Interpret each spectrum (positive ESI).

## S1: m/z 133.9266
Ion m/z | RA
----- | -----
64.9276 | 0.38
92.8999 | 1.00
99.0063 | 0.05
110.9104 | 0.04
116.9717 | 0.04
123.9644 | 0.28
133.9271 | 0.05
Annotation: Reads as inorganic or metal-containing ion. Confidence 0.80. Observed at 626 s.

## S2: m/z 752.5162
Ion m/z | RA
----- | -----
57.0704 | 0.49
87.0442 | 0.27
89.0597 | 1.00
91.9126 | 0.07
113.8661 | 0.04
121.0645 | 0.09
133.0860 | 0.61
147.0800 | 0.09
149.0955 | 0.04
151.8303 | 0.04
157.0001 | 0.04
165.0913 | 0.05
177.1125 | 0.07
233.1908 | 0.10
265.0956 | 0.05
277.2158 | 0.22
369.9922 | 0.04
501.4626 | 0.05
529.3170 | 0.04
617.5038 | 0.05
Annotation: [M+NH4]+ of C38H70O13; a weak lead is CC(C)(C)CC(C)(C)c1ccc(OCCOCCOCCOCCOCCOCCOCCOCCOCCOCCOCCOCCO)cc1 or something close to it. Class: Benzene and substituted derivatives. Confidence 0.53. Observed at 631 s.
Peaks: 277.2158: C18H29O2+; 233.1908: C16H25O+; 177.1125: C8H17O4+; 165.0913: C10H13O2+; 149.0955: C10H13O+; 147.0800: C10H11O+; 133.0860: C6H13O3+; 121.0645: C8H9O+; 89.0597: C4H9O2+; 87.0442: C4H7O2+; 57.0704: C4H9+
Structure candidates for C38H70O13 [M+NH4]+, most likely first: 0.43 CC(C)(C)CC(C)(C)c1ccc(OCCOCCOCCOCCOCCOCCOCCOCCOCCOCCOCCOCCO)cc1; 0.04 CCCCCCCCc1ccc(OCCOCCOCCOCCOCCOCCOCCOCCOCCOCCOCCOCCO)cc1; 0.53 not listed

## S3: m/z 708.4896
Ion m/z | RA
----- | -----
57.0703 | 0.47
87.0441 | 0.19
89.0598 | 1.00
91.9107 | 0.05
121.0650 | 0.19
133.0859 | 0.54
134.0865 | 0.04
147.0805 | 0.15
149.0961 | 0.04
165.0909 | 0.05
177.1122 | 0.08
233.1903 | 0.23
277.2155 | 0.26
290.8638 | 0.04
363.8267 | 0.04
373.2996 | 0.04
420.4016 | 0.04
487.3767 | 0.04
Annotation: [M+NH4]+ of C36H66O12; a weak lead is Octoxynol-11, CC(C)(C)CC(C)(C)c1ccc(OCCOCCOCCOCCOCCOCCOCCOCCOCCOCCOCCO)cc1 or something close to it. Class: Benzene and substituted derivatives. Confidence 0.52. Observed at 632 s.
Peaks: 277.2155: C18H29O2+; 233.1903: C16H25O+; 177.1122: C8H17O4+; 165.0909: C10H13O2+; 149.0961: C10H13O+; 147.0805: C10H11O+; 133.0859: C6H13O3+; 121.0650: C8H9O+; 89.0598: C4H9O2+; 87.0441: C4H7O2+; 57.0703: C4H9+
Structure candidates for C36H66O12 [M+NH4]+, most likely first: 0.44 Octoxynol-11, CC(C)(C)CC(C)(C)c1ccc(OCCOCCOCCOCCOCCOCCOCCOCCOCCOCCOCCO)cc1; 0.03 CCCCCCCCc1ccc(OCCOCCOCCOCCOCCOCCOCCOCCOCCOCCOCCO)cc1; 0.53 not listed

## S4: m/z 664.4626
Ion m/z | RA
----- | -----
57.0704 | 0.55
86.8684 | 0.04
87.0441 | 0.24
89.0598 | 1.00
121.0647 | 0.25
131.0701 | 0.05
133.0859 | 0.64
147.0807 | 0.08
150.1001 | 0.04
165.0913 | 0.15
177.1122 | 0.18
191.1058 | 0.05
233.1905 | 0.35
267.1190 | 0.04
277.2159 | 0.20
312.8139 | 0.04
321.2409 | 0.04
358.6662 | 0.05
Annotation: [M+NH4]+ of C34H62O11; a weak lead is Oxtoxynol-10, CC(C)(C)CC(C)(C)c1ccc(OCCOCCOCCOCCOCCOCCOCCOCCOCCOCCO)cc1 or something close to it. Confidence 0.52. Observed at 632 s.
Peaks: 277.2159: C18H29O2+; 233.1905: C16H25O+; 191.1058: C12H15O2+; 177.1122: C8H17O4+; 165.0913: C10H13O2+; 147.0807: C10H11O+; 133.0859: C6H13O3+; 131.0701: C6H11O3+; 121.0647: C8H9O+; 89.0598: C4H9O2+; 87.0441: C4H7O2+; 57.0704: C4H9+
Structure candidates for C34H62O11 [M+NH4]+, most likely first: 0.29 Oxtoxynol-10, CC(C)(C)CC(C)(C)c1ccc(OCCOCCOCCOCCOCCOCCOCCOCCOCCOCCO)cc1; 0.10 CCCCCCCCc1ccc(OCCOCCOCCOCCOCCOCCOCCOCCOCCOCCO)cc1; 0.61 not listed

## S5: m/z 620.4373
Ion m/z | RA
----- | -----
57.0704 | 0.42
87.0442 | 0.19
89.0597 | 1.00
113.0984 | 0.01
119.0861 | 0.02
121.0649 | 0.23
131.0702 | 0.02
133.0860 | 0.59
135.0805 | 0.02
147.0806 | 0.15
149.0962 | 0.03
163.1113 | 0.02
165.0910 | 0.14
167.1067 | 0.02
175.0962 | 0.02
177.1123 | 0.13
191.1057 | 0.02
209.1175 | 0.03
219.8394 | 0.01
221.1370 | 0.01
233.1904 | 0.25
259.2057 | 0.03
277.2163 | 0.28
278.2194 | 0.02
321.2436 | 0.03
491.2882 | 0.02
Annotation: [M+NH4]+ of C32H58O10; a weak lead is Igepal CA, CC(C)(C)CC(C)(C)c1ccc(OCCOCCOCCOCCOCCOCCOCCOCCOCCO)cc1 or something close to it. Confidence 0.52. Observed at 633 s.
Peaks: 277.2163: C18H29O2+; 233.1904: C16H25O+; 177.1123: C8H17O4+; 165.0910: C10H13O2+; 147.0806: C10H11O+; 133.0860: C6H13O3+; 121.0649: C8H9O+; 89.0597: C4H9O2+; 87.0442: C4H7O2+; 57.0704: C4H9+
Structure candidates for C32H58O10 [M+NH4]+, most likely first: 0.30 Igepal CA, CC(C)(C)CC(C)(C)c1ccc(OCCOCCOCCOCCOCCOCCOCCOCCOCCO)cc1; 0.10 CCCCCCCCc1ccc(OCCOCCOCCOCCOCCOCCOCCOCCOCCO)cc1; 0.60 not listed

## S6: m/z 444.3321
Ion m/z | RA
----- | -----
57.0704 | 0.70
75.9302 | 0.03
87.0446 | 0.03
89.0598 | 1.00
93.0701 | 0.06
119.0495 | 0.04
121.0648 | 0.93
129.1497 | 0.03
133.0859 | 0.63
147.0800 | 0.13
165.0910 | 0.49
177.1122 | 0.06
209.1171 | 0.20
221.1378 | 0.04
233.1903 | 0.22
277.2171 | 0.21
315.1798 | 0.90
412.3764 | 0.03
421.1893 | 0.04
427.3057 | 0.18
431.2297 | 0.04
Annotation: [M+NH4]+ of C24H42O6, probably CC(C)(C)CC(C)(C)c1ccc(OCCOCCOCCOCCOCCO)cc1. Class: Benzene and substituted derivatives. Confidence 0.77. Observed at 634 s.
Peaks: 427.3057: C24H43O6+ (NH3 lost); 315.1798: C16H27O6+; 233.1903: C16H25O+; 209.1171: C12H17O3+; 165.0910: C10H13O2+; 147.0800: C10H11O+; 121.0648: C8H9O+; 93.0701: C7H9+; 57.0704: C4H9+
Structure candidates for C24H42O6 [M+NH4]+, most likely first: 0.77 CC(C)(C)CC(C)(C)c1ccc(OCCOCCOCCOCCOCCO)cc1; 0.23 not listed

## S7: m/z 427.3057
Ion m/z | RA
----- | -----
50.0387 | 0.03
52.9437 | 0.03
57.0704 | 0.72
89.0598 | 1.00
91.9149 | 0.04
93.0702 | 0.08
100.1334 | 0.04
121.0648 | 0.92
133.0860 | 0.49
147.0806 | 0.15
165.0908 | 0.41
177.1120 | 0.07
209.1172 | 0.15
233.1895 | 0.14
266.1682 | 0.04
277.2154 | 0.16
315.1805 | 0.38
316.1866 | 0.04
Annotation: [M+H]+ of C24H42O6; a weak lead is CC(C)(C)CC(C)(C)c1ccc(OCCOCCOCCOCCOCCO)cc1 or something close to it. Class: Benzene and substituted derivatives. Confidence 0.52. Observed at 634 s.
Peaks: 315.1805: C16H27O6+; 277.2154: C18H29O2+; 233.1895: C16H25O+; 209.1172: C12H17O3+; 165.0908: C10H13O2+; 147.0806: C10H11O+; 121.0648: C8H9O+; 93.0702: C7H9+; 57.0704: C4H9+
Structure candidates for C24H42O6 [M+H]+, most likely first: 0.40 CC(C)(C)CC(C)(C)c1ccc(OCCOCCOCCOCCOCCO)cc1; 0.60 not listed

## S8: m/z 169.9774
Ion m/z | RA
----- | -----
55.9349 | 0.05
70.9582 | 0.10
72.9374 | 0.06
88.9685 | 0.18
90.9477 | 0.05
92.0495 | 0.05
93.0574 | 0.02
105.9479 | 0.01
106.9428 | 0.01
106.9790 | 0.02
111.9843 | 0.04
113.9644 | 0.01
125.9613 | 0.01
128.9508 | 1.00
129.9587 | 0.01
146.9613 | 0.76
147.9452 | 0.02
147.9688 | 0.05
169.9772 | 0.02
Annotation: Reads as inorganic or metal-containing ion. Confidence 0.80. Observed at 637 s.

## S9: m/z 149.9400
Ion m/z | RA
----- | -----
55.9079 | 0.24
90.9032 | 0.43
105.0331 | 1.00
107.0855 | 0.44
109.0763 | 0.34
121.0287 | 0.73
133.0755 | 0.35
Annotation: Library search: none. No formula scored well. Observed at 638 s.

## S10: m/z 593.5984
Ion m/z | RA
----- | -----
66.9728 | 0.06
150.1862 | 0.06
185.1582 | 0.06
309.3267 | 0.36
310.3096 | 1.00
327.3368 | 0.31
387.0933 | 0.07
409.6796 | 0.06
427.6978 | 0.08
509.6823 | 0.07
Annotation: [M+H]+ of C38H76N2O2; probably CCCCCCCCCCCCCCCCCC(=O)NCCNC(=O)CCCCCCCCCCCCCCCCC or a near isomer. Confidence 0.73. Observed at 641 s.
Peaks: 327.3368: C20H43N2O+; 310.3096: C20H40NO+; 309.3267: C20H41N2+
Structure candidates for C38H76N2O2 [M+H]+, most likely first: 0.73 CCCCCCCCCCCCCCCCCC(=O)NCCNC(=O)CCCCCCCCCCCCCCCCC; 0.27 not listed

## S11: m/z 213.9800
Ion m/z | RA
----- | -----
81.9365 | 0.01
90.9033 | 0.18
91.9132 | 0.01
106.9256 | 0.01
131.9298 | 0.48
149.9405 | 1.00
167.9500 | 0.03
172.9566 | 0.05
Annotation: Reads as inorganic or metal-containing ion. Confidence 0.80. Observed at 642 s.

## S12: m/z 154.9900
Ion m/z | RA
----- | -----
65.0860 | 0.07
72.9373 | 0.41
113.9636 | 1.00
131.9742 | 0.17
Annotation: Reads as inorganic or metal-containing ion. Confidence 0.80. Observed at 659 s.

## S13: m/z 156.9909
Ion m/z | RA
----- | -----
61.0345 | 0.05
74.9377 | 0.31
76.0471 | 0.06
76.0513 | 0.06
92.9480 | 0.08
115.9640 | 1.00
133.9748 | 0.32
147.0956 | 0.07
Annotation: Reads as inorganic or metal-containing ion. Confidence 0.80. Observed at 721 s.

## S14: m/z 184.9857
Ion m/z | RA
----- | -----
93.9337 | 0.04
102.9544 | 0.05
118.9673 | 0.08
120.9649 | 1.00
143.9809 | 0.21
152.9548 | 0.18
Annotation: Reads as inorganic or metal-containing ion. Confidence 0.80. Observed at 766 s.

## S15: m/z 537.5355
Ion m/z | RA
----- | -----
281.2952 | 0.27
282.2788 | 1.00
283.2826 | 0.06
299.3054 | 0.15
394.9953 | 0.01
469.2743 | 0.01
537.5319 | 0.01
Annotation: [M+H]+ of C34H68N2O2; a weak lead is N-[2-(hexadecanoylamino)ethyl]hexadecanamide, CCCCCCCCCCCCCCCC(=O)NCCNC(=O)CCCCCCCCCCCCCCC or something close to it. Confidence 0.51. Observed at 779 s.
Peaks: 537.5319: C34H69N2O2+ precursor; 299.3054: C18H39N2O+; 282.2788: C18H36NO+; 281.2952: C18H37N2+
Structure candidates for C34H68N2O2 [M+H]+, most likely first: 0.40 N-[2-(hexadecanoylamino)ethyl]hexadecanamide, CCCCCCCCCCCCCCCC(=O)NCCNC(=O)CCCCCCCCCCCCCCC; 0.60 not listed

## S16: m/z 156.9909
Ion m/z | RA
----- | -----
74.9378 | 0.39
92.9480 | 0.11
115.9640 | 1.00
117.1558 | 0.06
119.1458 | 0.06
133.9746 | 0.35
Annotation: Reads as inorganic or metal-containing ion. Confidence 0.80. Observed at 782 s.

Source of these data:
MS platform: Q Exactive
Method: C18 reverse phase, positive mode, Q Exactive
Run type: blank
Title: ONR Primary - plasma
Keywords: GNPS, sleep, metabolomics
